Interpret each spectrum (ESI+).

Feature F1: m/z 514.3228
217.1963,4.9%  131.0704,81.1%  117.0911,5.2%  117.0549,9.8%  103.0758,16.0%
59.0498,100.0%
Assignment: C23H48NO11+; most likely C23H44O11 as [M+NH4]+. No structure assigned. Estimated probability 0.90. Elutes at 405 s.
Peak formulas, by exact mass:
- 59.0498: C3H7O+
- 103.0758: C5H11O2+
- 117.0549: C5H9O3+
- 117.0911: C6H13O2+
- 131.0704: C6H11O3+
- 217.1963: C16H25+

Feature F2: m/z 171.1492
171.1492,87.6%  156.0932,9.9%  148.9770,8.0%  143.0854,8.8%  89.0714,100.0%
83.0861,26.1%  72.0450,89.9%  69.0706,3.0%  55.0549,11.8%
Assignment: C9H19N2O+; most likely C9H18N2O as [M+H]+. No structure assigned. Estimated probability 0.89. Elutes at 412 s.
Ranked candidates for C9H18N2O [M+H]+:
- 3-Cyclohexyl-1,1-dimethylurea, CN(C)C(=O)NC1CCCCC1 (0.24)
- none of these (0.76)
Peak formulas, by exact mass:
- 55.0549: C4H7+ loss of C5H12N2O
- 72.0450: C3H6NO+ loss of C6H13N
- 83.0861: C6H11+ loss of C3H8N2O
- 89.0714: C3H9N2O+ loss of C6H10
- 171.1492: precursor

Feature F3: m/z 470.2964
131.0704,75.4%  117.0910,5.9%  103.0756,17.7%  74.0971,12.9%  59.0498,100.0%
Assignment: C21H44NO10+; most likely C21H40O10 as [M+NH4]+. No structure assigned. Estimated probability 0.82. Elutes at 414 s.
Peak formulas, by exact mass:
- 59.0498: C3H7O+
- 103.0756: C5H11O2+
- 117.0910: C6H13O2+
- 131.0704: C6H11O3+

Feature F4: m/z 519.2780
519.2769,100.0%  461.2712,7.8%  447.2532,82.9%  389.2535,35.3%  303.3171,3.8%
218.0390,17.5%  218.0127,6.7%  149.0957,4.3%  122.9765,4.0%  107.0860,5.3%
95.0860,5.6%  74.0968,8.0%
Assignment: Tentative composition C23H44NaO11+. Elutes at 415 s.

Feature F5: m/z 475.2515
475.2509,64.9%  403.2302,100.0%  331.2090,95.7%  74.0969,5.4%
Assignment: Tentative composition C21H40NaO10+. Estimated probability 0.56. Elutes at 417 s.
Peak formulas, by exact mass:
- 331.2090: C15H32NaO6+ loss of C6H8O4
- 403.2302: C18H36NaO8+ loss of C3H4O2
- 475.2509: precursor

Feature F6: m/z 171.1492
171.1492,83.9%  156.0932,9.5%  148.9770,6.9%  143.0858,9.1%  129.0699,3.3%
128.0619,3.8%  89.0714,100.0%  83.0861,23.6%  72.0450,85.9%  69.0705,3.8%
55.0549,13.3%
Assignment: C9H19N2O+; most likely C9H18N2O as [M+H]+. No structure assigned. Estimated probability 0.89. Elutes at 417 s.
Ranked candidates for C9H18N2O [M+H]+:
- 3-Cyclohexyl-1,1-dimethylurea, CN(C)C(=O)NC1CCCCC1 (0.23)
- none of these (0.77)
Peak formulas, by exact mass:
- 55.0549: C4H7+ loss of C5H12N2O
- 72.0450: C3H6NO+ loss of C6H13N
- 83.0861: C6H11+ loss of C3H8N2O
- 89.0714: C3H9N2O+ loss of C6H10
- 171.1492: precursor

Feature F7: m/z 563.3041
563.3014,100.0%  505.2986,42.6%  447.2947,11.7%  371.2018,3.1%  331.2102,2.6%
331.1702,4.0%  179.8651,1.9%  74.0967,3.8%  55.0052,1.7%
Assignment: C25H48NaO12+; most likely C25H48O12 as [M+Na]+. No structure assigned. Another ion of the same compound would help confirm this. Estimated probability 0.84. Elutes at 418 s.
Peak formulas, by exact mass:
- 331.2102: C15H32NaO6+
- 505.2986: C23H46NaO10+ loss of C2H2O2
- 563.3014: precursor

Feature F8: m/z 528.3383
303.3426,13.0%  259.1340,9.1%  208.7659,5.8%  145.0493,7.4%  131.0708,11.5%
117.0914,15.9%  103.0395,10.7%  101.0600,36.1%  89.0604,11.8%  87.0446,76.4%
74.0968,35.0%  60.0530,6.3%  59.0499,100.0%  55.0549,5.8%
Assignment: Tentative composition C24H50NO11+. Estimated probability 0.83. Elutes at 420 s.
Peak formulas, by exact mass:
- 55.0549: C4H7+
- 59.0499: C3H7O+
- 87.0446: C4H7O2+
- 89.0604: C4H9O2+
- 101.0600: C5H9O2+
- 103.0395: C4H7O3+
- 117.0914: C6H13O2+
- 131.0708: C6H11O3+
- 145.0493: C6H9O4+
- 259.1340: C16H19O3+

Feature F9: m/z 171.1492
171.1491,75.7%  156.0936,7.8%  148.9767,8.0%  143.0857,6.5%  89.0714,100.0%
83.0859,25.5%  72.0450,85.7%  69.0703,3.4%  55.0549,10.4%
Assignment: C9H19N2O+; most likely C9H18N2O as [M+H]+. No structure assigned. Estimated probability 0.90. Elutes at 423 s.
Ranked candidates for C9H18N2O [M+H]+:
- 3-Cyclohexyl-1,1-dimethylurea, CN(C)C(=O)NC1CCCCC1 (0.24)
- none of these (0.76)
Peak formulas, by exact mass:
- 55.0549: C4H7+ loss of C5H12N2O
- 72.0450: C3H6NO+ loss of C6H13N
- 83.0859: C6H11+ loss of C3H8N2O
- 89.0714: C3H9N2O+ loss of C6H10
- 171.1491: precursor

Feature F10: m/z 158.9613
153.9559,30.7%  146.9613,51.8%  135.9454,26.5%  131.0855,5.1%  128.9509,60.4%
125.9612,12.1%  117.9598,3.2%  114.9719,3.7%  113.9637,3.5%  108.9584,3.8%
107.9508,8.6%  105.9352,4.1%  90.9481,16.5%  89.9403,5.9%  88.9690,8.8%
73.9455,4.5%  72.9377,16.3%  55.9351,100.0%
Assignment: Likely inorganic or metal-containing ion. Estimated probability 0.80. Elutes at 423 s.

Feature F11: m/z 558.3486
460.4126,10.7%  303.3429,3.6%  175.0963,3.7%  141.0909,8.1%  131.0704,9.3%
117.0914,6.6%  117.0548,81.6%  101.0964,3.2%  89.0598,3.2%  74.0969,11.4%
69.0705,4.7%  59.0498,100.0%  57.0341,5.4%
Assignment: C25H52NO12+; most likely C25H48O12 as [M+NH4]+. No structure assigned. Estimated probability 0.90. Elutes at 425 s.
Peak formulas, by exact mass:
- 57.0341: C3H5O+
- 59.0498: C3H7O+
- 69.0705: C5H9+
- 117.0548: C5H9O3+
- 117.0914: C6H13O2+
- 131.0704: C6H11O3+
- 141.0909: C8H13O2+

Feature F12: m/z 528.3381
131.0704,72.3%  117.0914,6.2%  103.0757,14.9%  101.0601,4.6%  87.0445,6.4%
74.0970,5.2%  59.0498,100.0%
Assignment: C24H50NO11+; most likely C24H46O11 as [M+NH4]+. No structure assigned. Estimated probability 0.88. Elutes at 425 s.
Peak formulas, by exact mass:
- 59.0498: C3H7O+
- 87.0445: C4H7O2+
- 101.0601: C5H9O2+
- 103.0757: C5H11O2+
- 117.0914: C6H13O2+
- 131.0704: C6H11O3+

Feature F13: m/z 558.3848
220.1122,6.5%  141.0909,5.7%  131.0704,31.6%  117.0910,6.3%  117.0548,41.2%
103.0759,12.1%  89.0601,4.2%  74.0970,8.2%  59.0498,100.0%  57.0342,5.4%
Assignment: C26H56NO11+; most likely C26H52O11 as [M+NH4]+. No structure assigned. Estimated probability 0.85. Elutes at 428 s.
Ranked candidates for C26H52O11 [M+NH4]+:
- CC(O)COC(C)COC(C)COC(C)COC(C)COC(C)COC(C)COC(C)COCC(=O)O (in silico) (0.11)
- CC(CO)OCC(C)OCC(C)OCC(C)OCC(C)OCC(C)OCC(C)OCC(C)OCC(=O)O (in silico) (0.03)
- none of these (0.86)
Peak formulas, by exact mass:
- 57.0342: C3H5O+
- 59.0498: C3H7O+
- 89.0601: C4H9O2+
- 103.0759: C5H11O2+
- 117.0548: C5H9O3+
- 117.0910: C6H13O2+
- 131.0704: C6H11O3+
- 141.0909: C8H13O2+
- 220.1122: C16H14N+

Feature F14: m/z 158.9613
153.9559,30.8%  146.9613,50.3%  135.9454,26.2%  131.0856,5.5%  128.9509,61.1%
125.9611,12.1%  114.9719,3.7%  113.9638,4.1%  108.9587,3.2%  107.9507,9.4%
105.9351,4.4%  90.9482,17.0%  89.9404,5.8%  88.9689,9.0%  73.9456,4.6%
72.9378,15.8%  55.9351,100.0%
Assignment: Likely inorganic or metal-containing ion. Estimated probability 0.80. Elutes at 429 s.

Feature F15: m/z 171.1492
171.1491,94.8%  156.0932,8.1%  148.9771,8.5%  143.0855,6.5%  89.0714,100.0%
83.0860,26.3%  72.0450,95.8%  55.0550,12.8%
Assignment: C9H19N2O+; most likely C9H18N2O as [M+H]+. No structure assigned. Estimated probability 0.90. Elutes at 429 s.
Ranked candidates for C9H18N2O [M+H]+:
- 3-Cyclohexyl-1,1-dimethylurea, CN(C)C(=O)NC1CCCCC1 (0.24)
- none of these (0.76)
Peak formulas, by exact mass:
- 55.0550: C4H7+ loss of C5H12N2O
- 72.0450: C3H6NO+ loss of C6H13N
- 83.0860: C6H11+ loss of C3H8N2O
- 89.0714: C3H9N2O+ loss of C6H10
- 171.1491: precursor

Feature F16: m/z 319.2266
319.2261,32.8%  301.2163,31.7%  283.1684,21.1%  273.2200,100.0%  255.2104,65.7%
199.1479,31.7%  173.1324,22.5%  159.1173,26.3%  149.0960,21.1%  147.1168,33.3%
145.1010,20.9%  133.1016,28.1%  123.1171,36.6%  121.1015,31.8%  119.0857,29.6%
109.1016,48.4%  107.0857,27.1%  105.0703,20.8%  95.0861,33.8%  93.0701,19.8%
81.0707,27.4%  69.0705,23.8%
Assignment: C20H31O3+; most likely C20H30O3 as [M+H]+. No structure assigned. Estimated probability 0.78. Elutes at 429 s.
Ranked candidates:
- Isosteviol, CC12CCC3C(CCC4C(C)(C(=O)O)CCCC34C)(CC1=O)C2 as [M+H]+ (0.12)
- Steviol, C=C1CC23CCC4C(C)(C(=O)O)CCCC4(C)C2CCC1(O)C3 as [M+H]+ (0.09)
- C=C1CCC2C(C)(C(=O)O)CCCC2(C)C1CCC(=CCO)CO as [M+H-H2O]+ (0.07)
- CC(C)C1=CC2(O)CCC3C(C)(C)CCCC34C(=O)OC24CC1 as [M+H]+ (0.05)
- none of these (0.67)
Peak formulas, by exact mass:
- 69.0705: C5H9+
- 81.0707: C6H9+
- 93.0701: C7H9+
- 95.0861: C7H11+
- 105.0703: C8H9+
- 107.0857: C8H11+
- 109.1016: C8H13+
- 119.0857: C9H11+
- 121.1015: C9H13+ loss of C11H18O3
- 123.1171: C9H15+ loss of C11H16O3
- 133.1016: C10H13+ loss of C10H18O3
- 145.1010: C11H13+ loss of C9H18O3
- 147.1168: C11H15+ loss of C9H16O3
- 149.0960: C10H13O+ loss of C10H18O2
- 159.1173: C12H15+ loss of C8H16O3
- 173.1324: C13H17+ loss of C7H14O3
- 199.1479: C15H19+ loss of C5H12O3
- 255.2104: C19H27+ loss of CH2O2 + H2O
- 301.2163: C20H29O2+ loss of H2O
- 319.2261: precursor

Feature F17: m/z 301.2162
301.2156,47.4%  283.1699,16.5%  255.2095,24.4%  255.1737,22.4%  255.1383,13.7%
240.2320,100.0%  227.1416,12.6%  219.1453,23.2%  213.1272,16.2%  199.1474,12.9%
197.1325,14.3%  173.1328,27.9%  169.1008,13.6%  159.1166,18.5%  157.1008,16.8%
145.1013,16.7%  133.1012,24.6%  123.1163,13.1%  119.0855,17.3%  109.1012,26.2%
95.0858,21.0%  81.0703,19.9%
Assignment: The ion is C20H29O2+. Estimated probability 1.00. Elutes at 430 s.
Ranked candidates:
- dehydroabietic acid, CC(C)c1ccc2c(c1)CCC1C(C)(C(=O)O)CCCC21C as [M+H]+ (0.42)
- CC(C)(O)c1ccc2c(c1)CCC1C(C)(C=O)CCCC21C as [M+H]+ (0.11)
- CC(C)c1ccc2c(c1)C(O)CC1C(C)(C=O)CCCC21C as [M+H]+ (0.06)
- 12-Hydroxyabietic acid, CC(C)C1=CC2=CCC3C(C)(C(=O)O)CCCC3(C)C2CC1O as [M+H-H2O]+ (0.06)
- Grandiflorenic acid, C=C1CC23CCC4C(C)(C(=O)O)CCCC4(C)C2=CCC1C3 as [M+H]+ (0.04)
- none of these (0.31)
Peak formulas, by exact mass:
- 81.0703: C6H9+
- 95.0858: C7H11+
- 109.1012: C8H13+ loss of C12H16O2
- 119.0855: C9H11+ loss of C11H18O2
- 123.1163: C9H15+ loss of C11H14O2
- 133.1012: C10H13+ loss of C10H16O2
- 145.1013: C11H13+ loss of C9H16O2
- 157.1008: C12H13+ loss of C8H16O2
- 159.1166: C12H15+ loss of C8H14O2
- 169.1008: C13H13+ loss of C7H16O2
- 173.1328: C13H17+ loss of C7H12O2
- 197.1325: C15H17+ loss of C5H12O2
- 199.1474: C15H19+ loss of C5H10O2
- 213.1272: C15H17O+ loss of C5H12O
- 301.2156: precursor

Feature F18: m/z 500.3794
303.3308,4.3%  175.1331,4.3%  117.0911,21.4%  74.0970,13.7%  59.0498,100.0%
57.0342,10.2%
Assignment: [M+NH4]+ of C24H50O9; best candidate, uncertain: PPG (8), CC(O)COC(C)COC(C)COC(C)COC(C)COC(C)COC(C)COC(C)CO. Estimated probability 0.62. Elutes at 430 s.
Ranked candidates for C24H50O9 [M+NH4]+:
- PPG (8), CC(O)COC(C)COC(C)COC(C)COC(C)COC(C)COC(C)COC(C)CO (0.62)
- CC(O)COC(C)COC(C)COC(C)COCC(C)OCC(C)OCC(C)OCC(C)O (0.08)
- none of these (0.30)
Peak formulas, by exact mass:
- 57.0342: C3H5O+
- 59.0498: C3H7O+
- 117.0911: C6H13O2+
- 175.1331: C9H19O3+

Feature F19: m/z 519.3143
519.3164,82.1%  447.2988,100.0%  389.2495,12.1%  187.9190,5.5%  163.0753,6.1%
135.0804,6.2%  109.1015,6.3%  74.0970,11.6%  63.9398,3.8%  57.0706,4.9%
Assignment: The ion is C24H48NaO10+. Another ion of the same compound would help confirm this. Elutes at 431 s.

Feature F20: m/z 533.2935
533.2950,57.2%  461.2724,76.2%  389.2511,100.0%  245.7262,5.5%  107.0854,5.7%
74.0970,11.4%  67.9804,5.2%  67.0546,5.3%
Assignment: C24H46NaO11+; most likely C24H46O11 as [M+Na]+. No structure assigned. Estimated probability 0.73. Elutes at 432 s.
Peak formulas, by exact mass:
- 67.0546: C5H7+
- 107.0854: C8H11+
- 389.2511: C18H38NaO7+ loss of C6H8O4
- 461.2724: C21H42NaO9+ loss of C3H4O2
- 533.2950: precursor

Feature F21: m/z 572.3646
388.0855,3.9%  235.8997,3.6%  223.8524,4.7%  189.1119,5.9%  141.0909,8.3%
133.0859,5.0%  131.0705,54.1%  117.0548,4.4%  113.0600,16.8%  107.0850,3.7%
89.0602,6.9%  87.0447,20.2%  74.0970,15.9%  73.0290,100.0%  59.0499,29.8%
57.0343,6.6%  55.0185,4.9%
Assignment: Tentative composition C26H54NO12+. Estimated probability 0.68. Elutes at 432 s.
Peak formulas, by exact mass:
- 55.0185: C3H3O+
- 57.0343: C3H5O+
- 59.0499: C3H7O+
- 73.0290: C3H5O2+
- 87.0447: C4H7O2+
- 89.0602: C4H9O2+
- 113.0600: C6H9O2+
- 117.0548: C5H9O3+
- 131.0705: C6H11O3+
- 133.0859: C6H13O3+
- 141.0909: C8H13O2+
- 189.1119: C9H17O4+

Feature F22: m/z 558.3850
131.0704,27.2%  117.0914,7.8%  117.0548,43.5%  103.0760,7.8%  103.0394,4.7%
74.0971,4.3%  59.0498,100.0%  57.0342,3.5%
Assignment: C26H56NO11+; most likely C26H52O11 as [M+NH4]+. No structure assigned. Estimated probability 0.86. Elutes at 433 s.
Ranked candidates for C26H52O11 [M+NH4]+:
- CC(O)COC(C)COC(C)COC(C)COC(C)COC(C)COC(C)COC(C)COCC(=O)O (in silico) (0.11)
- CC(CO)OCC(C)OCC(C)OCC(C)OCC(C)OCC(C)OCC(C)OCC(C)OCC(=O)O (in silico) (0.03)
- none of these (0.86)
Peak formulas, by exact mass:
- 59.0498: C3H7O+
- 103.0394: C4H7O3+
- 103.0760: C5H11O2+
- 117.0548: C5H9O3+
- 117.0914: C6H13O2+
- 131.0704: C6H11O3+

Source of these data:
Source given for the study: environmental samples
Instrument: Q Exactive HF
Preparation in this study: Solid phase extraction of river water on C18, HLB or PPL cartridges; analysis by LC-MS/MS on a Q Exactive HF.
Material: river water dissolved organic matter
Extract: HLB solid phase extraction
Data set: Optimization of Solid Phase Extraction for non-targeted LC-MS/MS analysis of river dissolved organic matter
Keywords: DOM, River, Non-targeted metabolomics, SPE, LC-MS/MS
Repository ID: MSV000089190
